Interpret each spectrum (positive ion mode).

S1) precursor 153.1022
>33%: 111.092 [C6H11N2+ (C2H2O lost)]	153.102 [C8H13N2O+ precursor] | 8-33%: 53.916	56.015	59.061 [C2H7N2+ (C6H6O lost)]	71.061 [C3H7N2+ (C5H6O lost)]	110.071	111.066	112.087	124.087	135.092 [C8H11N2+ (H2O lost)]
Result: Likely formula C8H12N2O ([M+H]+, ion C8H13N2O+). Estimated probability 0.78. Observed at 4.7 min.
Possible structures for C8H12N2O [M+H]+ (probability): 0.07 1-(6-methylimino-2,3-dihydro-1H-pyridin-5-yl)ethanone, CN=C1NCCC=C1C(C)=O; 0.04 1-(5-propyl-1H-imidazol-4-yl)ethanone, CCCc1[nH]cnc1C(C)=O; 0.04 N-(3,4-dihydro-2H-azepin-7-yl)acetamide, CC(=O)NC1=NCCCC=C1; 0.85 something else

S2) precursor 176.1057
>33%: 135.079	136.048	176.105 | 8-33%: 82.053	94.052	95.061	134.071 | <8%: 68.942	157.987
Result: Fragments with one fitting formula: 134.071 C7H8N3+. Observed at 4.8 min.

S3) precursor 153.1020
>33%: 111.092 [C6H11N2+ (C2H2O lost)]	153.103 [C8H13N2O+ precursor] | 8-33%: 59.061 [C2H7N2+ (C6H6O lost)]	88.004	89.002	95.060 [C5H7N2+ (C3H6O lost)]	110.071	111.066	112.086	124.087 | <8%: 65.018	66.945	82.914	83.000	95.049 [C6H7O+ (C2H6N2 lost)]	112.076 [C6H10NO+ (C2H3N lost)]	126.091 [C7H12NO+ (HCN lost)]
Result: Likely formula C8H12N2O ([M+H]+, ion C8H13N2O+). This scan alone may not settle the call. Estimated probability 0.74. Observed at 5.0 min.

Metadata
MS platform: Q Exactive
Run type: blank
Method: C18 RP-UHPLC positive mode, Q Exactive
Title: SEED Grants - - Urine
Tags: GNPS, Urine, SEED Grants, Metabolomics
